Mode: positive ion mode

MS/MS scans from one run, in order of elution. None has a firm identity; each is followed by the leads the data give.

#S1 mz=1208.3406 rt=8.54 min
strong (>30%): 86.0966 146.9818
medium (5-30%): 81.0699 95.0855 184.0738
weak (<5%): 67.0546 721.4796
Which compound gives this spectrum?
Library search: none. No formula scored well. Small ions: 95.0855 C7H11+, 86.0966 C5H12N+, 81.0699 C6H9+.

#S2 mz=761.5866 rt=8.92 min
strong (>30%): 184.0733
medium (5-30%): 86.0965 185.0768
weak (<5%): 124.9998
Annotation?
Likely the lipid PC 34:1 (C42H82NO8P, [M+H]+). The selected precursor is its M+1 isotope peak. (p = 0.87)

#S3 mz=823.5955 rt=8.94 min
strong (>30%): 184.0734 [C5H15NO4P+]
medium (5-30%): 86.0965 [C5H12N+] 146.9818 185.0774
weak (<5%): 124.9998 [C2H6O4P+]
Identity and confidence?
Likely the lipid PC 38:6 (C46H80NO8P, [M+NH4]+). (p = 0.82)
